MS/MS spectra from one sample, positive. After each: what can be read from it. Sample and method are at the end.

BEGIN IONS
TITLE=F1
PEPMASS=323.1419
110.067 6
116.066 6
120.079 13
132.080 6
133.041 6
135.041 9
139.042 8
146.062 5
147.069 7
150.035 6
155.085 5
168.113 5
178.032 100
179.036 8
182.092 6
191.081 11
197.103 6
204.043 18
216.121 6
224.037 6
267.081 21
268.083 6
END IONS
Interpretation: Tentative composition C16H23N2O3S+. A better scan would help confirm this. Estimated probability 0.68. tR 3.3 min.
Peak assignments: m/z 267.081 C12H15N2O3S+ loss of C4H8; m/z 224.037 C10H10NO3S+ loss of C6H13N; m/z 191.081 C10H11N2O2+; m/z 178.032 C9H8NOS+; m/z 155.085 C12H11+; m/z 146.062 C6H12NOS+; m/z 139.042 C4H11O3S+; m/z 133.041 C7H5N2O+; m/z 132.080 C9H10N+

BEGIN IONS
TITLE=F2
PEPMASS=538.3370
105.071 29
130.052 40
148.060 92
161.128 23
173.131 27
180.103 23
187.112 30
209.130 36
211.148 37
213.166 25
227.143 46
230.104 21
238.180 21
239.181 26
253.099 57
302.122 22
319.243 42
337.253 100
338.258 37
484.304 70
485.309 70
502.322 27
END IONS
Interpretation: Composition C29H48NO8+; not identified further. Likely class: Steroids and steroid derivatives. Estimated probability 0.98. tR 5.4 min.
Peak assignments: m/z 502.322 C29H44NO6+ loss of 2 H2O; m/z 485.309 C26H45O8+ loss of C3H3N; m/z 484.304 C29H42NO5+ loss of 3 H2O; m/z 302.122 C13H20NO7+; m/z 253.099 C20H13+; m/z 239.181 C18H23+; m/z 238.180 C14H24NO2+; m/z 230.104 C10H16NO5+; m/z 227.143 C16H19O+; m/z 213.166 C16H21+; m/z 211.148 C16H19+; m/z 209.130 C16H17+; m/z 187.112 C13H15O+; m/z 180.103 C10H14NO2+; m/z 173.131 C13H17+; m/z 148.060 C5H10NO4+; m/z 105.071 C8H9+

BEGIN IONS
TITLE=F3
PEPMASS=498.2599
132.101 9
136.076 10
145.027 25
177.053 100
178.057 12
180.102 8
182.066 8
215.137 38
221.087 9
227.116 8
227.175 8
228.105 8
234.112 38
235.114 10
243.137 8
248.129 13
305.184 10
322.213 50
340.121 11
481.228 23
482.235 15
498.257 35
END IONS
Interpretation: [M+H]+ of C27H35N3O6; a weak lead is COc1cc(C=CC(=O)NCCCCN(CCCN)C(=O)C=Cc2ccc(O)c(OC)c2)ccc1O or something close to it. Estimated probability 0.51. tR 4.4 min.
Peak assignments: m/z 498.257 C27H36N3O6+ (precursor); m/z 481.228 C27H33N2O6+ loss of NH3; m/z 340.121 C19H18NO5+; m/z 305.184 C17H25N2O3+; m/z 248.129 C14H18NO3+; m/z 234.112 C13H16NO3+; m/z 227.175 C12H23N2O2+; m/z 227.116 C14H15N2O+; m/z 215.137 C10H19N2O3+; m/z 182.066 C5H12NO6+; m/z 180.102 C10H14NO2+; m/z 145.027 C9H5O2+; m/z 136.076 C8H10NO+; m/z 132.101 C6H14NO2+
Chance of each structure for C27H35N3O6 [M+H]+: 39% COc1cc(C=CC(=O)NCCCCN(CCCN)C(=O)C=Cc2ccc(O)c(OC)c2)ccc1O; 26% Di-feruloyl-spermidine, COc1cc(C=CC(=O)NCCCCNCCCNC(=O)C=Cc2ccc(O)c(OC)c2)ccc1O; 8% COc1cc(C=CC(=O)NCCCN(CCCCN)C(=O)C=Cc2ccc(O)c(OC)c2)ccc1O; 5% COc1cc(C=CC(=O)N(CCCCNCCCN)C(=O)C=Cc2ccc(O)c(OC)c2)ccc1O; 22% something else

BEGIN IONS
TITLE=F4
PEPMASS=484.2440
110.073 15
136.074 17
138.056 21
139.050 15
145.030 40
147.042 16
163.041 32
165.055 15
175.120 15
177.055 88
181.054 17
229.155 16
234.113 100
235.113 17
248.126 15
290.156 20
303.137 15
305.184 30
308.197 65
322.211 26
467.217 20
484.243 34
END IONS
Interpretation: Tentative composition C26H34N3O6+. Estimated probability 0.88. tR 4.0 min.
Peak assignments: m/z 484.243 C26H34N3O6+ (precursor); m/z 467.217 C26H31N2O6+ loss of NH3; m/z 322.211 C17H28N3O3+; m/z 308.197 C16H26N3O3+; m/z 305.184 C17H25N2O3+; m/z 235.113 C17H15O+; m/z 234.113 C13H16NO3+; m/z 229.155 C11H21N2O3+; m/z 177.055 C10H9O3+; m/z 165.055 C9H9O3+; m/z 145.030 C9H5O2+; m/z 139.050 C6H7N2O2+; m/z 138.056 C7H8NO2+

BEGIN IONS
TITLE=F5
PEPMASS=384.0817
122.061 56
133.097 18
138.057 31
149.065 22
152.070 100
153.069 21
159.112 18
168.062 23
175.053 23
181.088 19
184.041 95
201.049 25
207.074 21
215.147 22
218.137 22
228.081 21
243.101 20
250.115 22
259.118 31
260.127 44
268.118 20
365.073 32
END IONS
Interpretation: [M+H]+ of C16H15F2N3O4S; best candidate, uncertain: Pantoprazole, COc1ccnc(CS(=O)c2nc3cc(OC(F)F)ccc3[nH]2)c1OC. Estimated probability 0.58. tR 4.6 min.
Peak assignments: m/z 250.115 C13H14F2N3+
Chance of each structure for C16H15F2N3O4S [M+H]+: 58% Pantoprazole, COc1ccnc(CS(=O)c2nc3cc(OC(F)F)ccc3[nH]2)c1OC; 3% COc1ccnc(CS(=O)C2=NC3=CC(OC(F)F)C=CC3=N2)c1OC; 39% something else

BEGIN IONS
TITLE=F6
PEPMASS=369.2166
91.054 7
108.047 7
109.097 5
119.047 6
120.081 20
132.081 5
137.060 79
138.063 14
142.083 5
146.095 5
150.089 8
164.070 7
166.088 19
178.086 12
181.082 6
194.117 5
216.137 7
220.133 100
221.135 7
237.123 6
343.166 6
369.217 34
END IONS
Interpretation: Likely formula C22H28N2O3 ([M+H]+, ion C22H29N2O3+). Estimated probability 0.82. tR 4.2 min.
Peak assignments: m/z 369.217 C22H29N2O3+ (precursor); m/z 237.123 C12H17N2O3+; m/z 220.133 C13H18NO2+; m/z 216.137 C14H18NO+; m/z 194.117 C11H16NO2+; m/z 178.086 C10H12NO2+; m/z 166.088 C9H12NO2+; m/z 164.070 C9H10NO2+; m/z 146.095 C10H12N+; m/z 137.060 C8H9O2+; m/z 132.081 C9H10N+; m/z 120.081 C8H10N+; m/z 119.047 C8H7O+; m/z 91.054 C7H7+

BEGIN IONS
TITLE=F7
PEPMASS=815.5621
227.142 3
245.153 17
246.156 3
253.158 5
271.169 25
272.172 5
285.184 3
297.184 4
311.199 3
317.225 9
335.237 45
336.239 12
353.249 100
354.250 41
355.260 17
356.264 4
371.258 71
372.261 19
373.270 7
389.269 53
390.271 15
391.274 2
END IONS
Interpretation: Tentative composition C48H77O10+. What was isolated is the M+2 isotope of that ion. Estimated probability 0.58. tR 6.5 min.

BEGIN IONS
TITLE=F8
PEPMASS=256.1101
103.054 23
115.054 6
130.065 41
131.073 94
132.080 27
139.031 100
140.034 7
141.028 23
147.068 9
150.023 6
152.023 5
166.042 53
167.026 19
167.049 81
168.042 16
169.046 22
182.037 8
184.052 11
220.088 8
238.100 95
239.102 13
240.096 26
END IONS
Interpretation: Likely Radafaxine, CC1NC(C)(C)COC1(O)c1cccc(Cl)c1 (C13H18ClNO2, [M+H]+). Likely class: Oxazinanes. Estimated probability 0.77. tR 3.5 min.
Peak assignments: m/z 238.100 C13H17ClNO+ loss of H2O; m/z 220.088 C13H15ClN+ loss of 2 H2O; m/z 184.052 C9H11ClNO+ loss of C4H8O; m/z 182.037 C9H9ClNO+ loss of C4H10O; m/z 167.026 C9H8ClO+ loss of C4H11NO; m/z 166.042 C9H9ClN+ loss of C4H10O2; m/z 139.031 C8H8Cl+; m/z 132.080 C9H10N+; m/z 130.065 C9H8N+; m/z 115.054 C9H7+; m/z 103.054 C8H7+
Chance of each structure for C13H18ClNO2 [M+H]+: 77% Radafaxine, CC1NC(C)(C)COC1(O)c1cccc(Cl)c1; 12% hydroxybupropion, CC(NC(C)(C)CO)C(=O)c1cccc(Cl)c1; 4% 2-(4-chlorophenyl)-3,5,5-trimethylmorpholin-2-ol, CC1NC(C)(C)COC1(O)c1ccc(Cl)cc1; 7% something else

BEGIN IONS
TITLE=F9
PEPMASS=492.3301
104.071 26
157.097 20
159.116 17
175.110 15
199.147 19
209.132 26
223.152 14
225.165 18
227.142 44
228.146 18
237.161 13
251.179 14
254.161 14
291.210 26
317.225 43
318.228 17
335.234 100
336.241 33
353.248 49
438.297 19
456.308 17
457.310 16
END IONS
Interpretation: Tentative composition C28H46NO6+. Likely class: Steroids and steroid derivatives. Estimated probability 0.60. tR 6.4 min.
Peak assignments: m/z 456.308 C28H42NO4+ loss of 2 H2O; m/z 254.161 C10H24NO6+; m/z 251.179 C19H23+; m/z 227.142 C16H19O+; m/z 225.165 C17H21+; m/z 223.152 C10H23O5+; m/z 209.132 C16H17+; m/z 199.147 C15H19+; m/z 175.110 C12H15O+; m/z 159.116 C12H15+; m/z 104.071 C4H10NO2+
Chance of each structure for C28H45NO6 [M+H]+: 9% CC(CCC(=O)NCCCC(=O)O)C1CCC2C3C(O)CC4CC(=O)CCC4(C)C3CC(O)C12C (in silico); 3% CCC(NC(=O)CCC(C)C1CCC2C3C(O)CC4CC(=O)CCC4(C)C3CC(O)C12C)C(=O)O (in silico); 88% something else

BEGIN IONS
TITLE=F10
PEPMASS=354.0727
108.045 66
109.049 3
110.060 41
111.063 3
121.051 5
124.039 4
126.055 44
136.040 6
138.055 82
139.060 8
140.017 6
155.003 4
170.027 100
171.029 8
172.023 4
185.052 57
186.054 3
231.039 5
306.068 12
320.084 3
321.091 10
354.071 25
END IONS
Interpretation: Likely 4'-O-Demethyl pantoprazole sulfide, COc1c(CSc2nc3ccc(OC(F)F)cc3[nH]2)[nH]ccc1=O (C15H13F2N3O3S, [M+H]+). Likely class: Benzimidazoles. Estimated probability 0.84. tR 4.8 min.
Peak assignments: m/z 354.071 C15H14F2N3O3S+ (precursor); m/z 306.068 C14H10F2N3O3+ loss of CH4S
Chance of each structure for C15H13F2N3O3S [M+H]+: 84% 4'-O-Demethyl pantoprazole sulfide, COc1c(CSc2nc3ccc(OC(F)F)cc3[nH]2)[nH]ccc1=O; 16% something else

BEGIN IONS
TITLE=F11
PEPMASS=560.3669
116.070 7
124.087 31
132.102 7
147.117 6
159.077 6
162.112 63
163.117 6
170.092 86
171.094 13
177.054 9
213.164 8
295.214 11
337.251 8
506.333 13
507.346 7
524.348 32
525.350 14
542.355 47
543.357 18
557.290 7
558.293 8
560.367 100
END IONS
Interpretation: Tentative composition C31H50N3O6+. Estimated probability 0.52. tR 5.7 min.
Peak assignments: m/z 560.367 C31H50N3O6+ (precursor); m/z 542.355 C31H48N3O5+ loss of H2O; m/z 524.348 C31H46N3O4+ loss of 2 H2O; m/z 507.346 C28H47N2O6+ loss of C3H3N; m/z 506.333 C31H44N3O3+ loss of 3 H2O; m/z 213.164 C16H21+; m/z 177.054 C10H9O3+; m/z 170.092 C7H12N3O2+; m/z 162.112 C7H16NO3+; m/z 159.077 C6H11N2O3+; m/z 147.117 C11H15+; m/z 132.102 C6H14NO2+; m/z 124.087 C6H10N3+; m/z 116.070 C5H10NO2+

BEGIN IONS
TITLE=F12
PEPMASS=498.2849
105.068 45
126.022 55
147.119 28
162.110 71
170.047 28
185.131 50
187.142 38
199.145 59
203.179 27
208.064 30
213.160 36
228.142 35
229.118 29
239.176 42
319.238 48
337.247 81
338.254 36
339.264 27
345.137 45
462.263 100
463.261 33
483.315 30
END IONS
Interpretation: Tentative composition C26H44NO6S+. Likely class: Steroids and steroid derivatives. Estimated probability 0.80. tR 5.9 min.
Peak assignments: m/z 462.263 C26H40NO4S+ loss of 2 H2O; m/z 345.137 C16H25O6S+; m/z 228.142 C12H22NOS+; m/z 208.064 C7H14NO4S+; m/z 203.179 C15H23+; m/z 185.131 C14H17+; m/z 170.047 C4H12NO4S+; m/z 126.022 C2H8NO3S+; m/z 105.068 C8H9+

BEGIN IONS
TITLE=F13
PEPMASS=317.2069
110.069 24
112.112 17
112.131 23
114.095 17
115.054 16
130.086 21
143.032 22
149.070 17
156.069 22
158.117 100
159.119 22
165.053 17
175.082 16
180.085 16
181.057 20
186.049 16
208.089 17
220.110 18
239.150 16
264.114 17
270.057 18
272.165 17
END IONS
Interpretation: Likely formula C15H28N2O5 ([M+H]+, ion C15H29N2O5+). A better scan would help confirm this. Estimated probability 0.75. tR 3.1 min.
Peak assignments: m/z 180.085 C6H14NO5+; m/z 165.053 C9H9O3+; m/z 158.117 C8H16NO2+; m/z 149.070 C8H9N2O+; m/z 143.032 C6H7O4+; m/z 130.086 C6H12NO2+; m/z 115.054 C9H7+; m/z 112.112 C7H14N+

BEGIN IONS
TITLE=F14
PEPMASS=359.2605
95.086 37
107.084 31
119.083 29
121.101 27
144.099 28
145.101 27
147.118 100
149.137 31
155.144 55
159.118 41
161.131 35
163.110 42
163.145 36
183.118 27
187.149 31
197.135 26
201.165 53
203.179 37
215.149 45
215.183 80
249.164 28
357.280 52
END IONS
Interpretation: Tentative composition C23H35O3+. Estimated probability 0.52. tR 6.8 min.
Peak assignments: m/z 203.179 C15H23+; m/z 201.165 C15H21+; m/z 197.135 C15H17+; m/z 187.149 C14H19+; m/z 183.118 C14H15+; m/z 163.110 C11H15O+; m/z 161.131 C12H17+; m/z 159.118 C12H15+; m/z 155.144 C10H19O+; m/z 147.118 C11H15+; m/z 145.101 C11H13+; m/z 121.101 C9H13+; m/z 107.084 C8H11+; m/z 95.086 C7H11+

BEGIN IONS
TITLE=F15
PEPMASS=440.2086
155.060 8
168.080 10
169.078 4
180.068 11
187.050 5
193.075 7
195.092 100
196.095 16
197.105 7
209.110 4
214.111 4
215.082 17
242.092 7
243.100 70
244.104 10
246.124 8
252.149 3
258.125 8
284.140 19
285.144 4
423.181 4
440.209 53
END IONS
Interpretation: [M+H]+ of C26H25N5O2; best candidate, uncertain: N#Cc1ccc2[nH]cc(C=CCCN3CCN(c4ccc5oc(C(N)=O)cc5c4)CC3)c2c1. Likely class: Diazinanes. Estimated probability 0.67. tR 4.5 min.
Peak assignments: m/z 440.209 C26H26N5O2+ (precursor); m/z 246.124 C13H16N3O2+; m/z 242.092 C13H12N3O2+; m/z 215.082 C12H11N2O2+; m/z 195.092 C13H11N2+; m/z 193.075 C13H9N2+; m/z 187.050 C10H7N2O2+; m/z 168.080 C12H10N+; m/z 155.060 C10H7N2+
Chance of each structure: 67% N#Cc1ccc2[nH]cc(C=CCCN3CCN(c4ccc5oc(C(N)=O)cc5c4)CC3)c2c1 as [M+H]+; 6% N#Cc1ccc2[nH]cc(C(O)CCCN3CCN(c4ccc5oc(C(N)=O)cc5c4)CC3)c2c1 as [M+H-H2O]+; 27% something else

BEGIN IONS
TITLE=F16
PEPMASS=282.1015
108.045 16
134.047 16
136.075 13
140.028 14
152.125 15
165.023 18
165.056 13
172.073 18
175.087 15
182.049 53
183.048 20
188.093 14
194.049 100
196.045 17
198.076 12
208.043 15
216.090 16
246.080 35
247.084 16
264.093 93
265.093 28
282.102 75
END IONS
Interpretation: Tentative composition C11H16N5O2S+. Estimated probability 0.50. tR 3.9 min.
Peak assignments: m/z 282.102 C11H16N5O2S+ (precursor); m/z 264.093 C11H14N5OS+ loss of H2O; m/z 246.080 C11H12N5S+ loss of 2 H2O; m/z 198.076 C10H8N5+ loss of CH8O2S; m/z 194.049 C7H8N5S+ loss of C4H8O2; m/z 188.093 C9H10N5+ loss of C2H6O2S; m/z 182.049 C6H8N5S+; m/z 175.087 C10H11N2O+; m/z 165.023 C6H5N4S+; m/z 140.028 C5H6N3S+; m/z 136.075 C8H10NO+; m/z 134.047 C5H4N5+; m/z 108.045 C6H6NO+
Chance of each structure for C11H15N5O2S [M+H]+: 10% CSc1nc(NCC=C(CO)CO)c2[nH]cnc2n1 (in silico); 90% something else

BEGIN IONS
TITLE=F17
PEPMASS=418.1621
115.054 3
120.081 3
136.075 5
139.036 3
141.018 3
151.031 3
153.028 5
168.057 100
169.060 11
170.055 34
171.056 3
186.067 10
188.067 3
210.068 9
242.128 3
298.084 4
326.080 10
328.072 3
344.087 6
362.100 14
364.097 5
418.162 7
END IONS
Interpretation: Likely CC(NC(C)(C)C)C(OC1OC(C(=O)O)C(O)C(O)C1O)c1cccc(Cl)c1 or a close isomer (C19H28ClNO7, [M+H]+). Likely class: Organooxygen compounds. Estimated probability 0.72. tR 3.6 min.
Peak assignments: m/z 418.162 C19H29ClNO7+ (precursor); m/z 362.100 C15H21ClNO7+ loss of C4H8; m/z 344.087 C15H19ClNO6+ loss of C4H10O; m/z 210.068 C11H13ClNO+; m/z 186.067 C9H13ClNO+; m/z 168.057 C9H11ClN+; m/z 136.075 C8H10NO+
Chance of each structure for C19H28ClNO7 [M+H]+: 72% CC(NC(C)(C)C)C(OC1OC(C(=O)O)C(O)C(O)C1O)c1cccc(Cl)c1; 5% CC(C(O)c1cccc(Cl)c1)N(C1OC(C(=O)O)C(O)C(O)C1O)C(C)(C)C; 23% something else

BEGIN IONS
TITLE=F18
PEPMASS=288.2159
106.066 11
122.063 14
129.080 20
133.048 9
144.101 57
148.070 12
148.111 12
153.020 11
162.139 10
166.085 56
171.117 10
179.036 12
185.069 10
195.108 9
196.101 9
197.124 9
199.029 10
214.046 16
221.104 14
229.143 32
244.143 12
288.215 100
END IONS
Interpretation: Tentative composition C15H30NO4+. A better scan would help confirm this. tR 5.3 min.

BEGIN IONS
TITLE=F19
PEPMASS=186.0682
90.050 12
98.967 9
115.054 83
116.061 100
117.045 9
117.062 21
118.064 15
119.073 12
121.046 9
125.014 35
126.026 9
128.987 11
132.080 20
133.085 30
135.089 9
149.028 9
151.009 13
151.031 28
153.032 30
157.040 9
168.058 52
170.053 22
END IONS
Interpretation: Tentative composition C9H13ClNO+. Likely class: Benzene and substituted derivatives. Possibly formed in the source. Estimated probability 0.90. tR 4.3 min.
Peak assignments: m/z 168.058 C9H11ClN+ loss of H2O; m/z 157.040 C8H10ClO+ loss of CH3N; m/z 151.031 C9H8Cl+ loss of H2O + NH3; m/z 132.080 C9H10N+ loss of H3ClO; m/z 125.014 C7H6Cl+ loss of C2H7NO; m/z 117.045 C6H10Cl+ loss of C3H3NO

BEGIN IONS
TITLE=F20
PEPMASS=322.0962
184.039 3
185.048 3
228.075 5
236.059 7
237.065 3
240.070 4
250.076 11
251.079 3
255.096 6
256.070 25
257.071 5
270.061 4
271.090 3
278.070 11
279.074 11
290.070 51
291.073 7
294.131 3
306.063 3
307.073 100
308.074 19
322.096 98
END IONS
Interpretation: Reads as metal adduct ion. Estimated probability 0.52. tR 5.0 min.

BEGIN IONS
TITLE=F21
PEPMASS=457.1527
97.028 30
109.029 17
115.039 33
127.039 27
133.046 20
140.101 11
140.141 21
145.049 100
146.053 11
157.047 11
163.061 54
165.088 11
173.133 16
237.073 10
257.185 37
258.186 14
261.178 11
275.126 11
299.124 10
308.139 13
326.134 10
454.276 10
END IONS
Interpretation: Tentative composition C17H29O14+. Estimated probability 0.56. tR 6.5 min.
Peak assignments: m/z 275.126 C16H19O4+; m/z 173.133 C13H17+; m/z 163.061 C6H11O5+; m/z 145.049 C6H9O4+; m/z 127.039 C6H7O3+; m/z 115.039 C5H7O3+; m/z 109.029 C6H5O2+; m/z 97.028 C5H5O2+

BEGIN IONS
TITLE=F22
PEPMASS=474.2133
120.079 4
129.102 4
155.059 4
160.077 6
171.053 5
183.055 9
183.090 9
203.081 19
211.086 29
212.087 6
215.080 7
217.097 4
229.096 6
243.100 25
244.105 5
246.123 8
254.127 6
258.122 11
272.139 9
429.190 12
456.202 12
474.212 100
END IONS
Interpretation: Likely formula C26H27N5O4 ([M+H]+, ion C26H28N5O4+). Likely class: Diazinanes. Estimated probability 0.90. tR 3.7 min.
Peak assignments: m/z 474.212 C26H28N5O4+ (precursor); m/z 456.202 C26H26N5O3+ loss of H2O; m/z 429.190 C25H25N4O3+ loss of CH3NO; m/z 272.139 C15H18N3O2+; m/z 246.123 C13H16N3O2+; m/z 243.100 C15H15O3+; m/z 217.097 C12H13N2O2+; m/z 211.086 C13H11N2O+; m/z 203.081 C11H11N2O2+; m/z 183.055 C11H7N2O+; m/z 160.077 C10H10NO+; m/z 155.059 C10H7N2+; m/z 129.102 C6H13N2O+

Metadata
Listed for the study as a whole: Homo sapiens, Rattus norvegicus
Mass spectrometer: maXis
Preparation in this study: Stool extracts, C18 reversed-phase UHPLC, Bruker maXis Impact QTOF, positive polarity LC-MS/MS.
Material: stool
Method: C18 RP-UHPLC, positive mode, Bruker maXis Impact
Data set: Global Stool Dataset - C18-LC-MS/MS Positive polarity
Keywords: Stool
Repository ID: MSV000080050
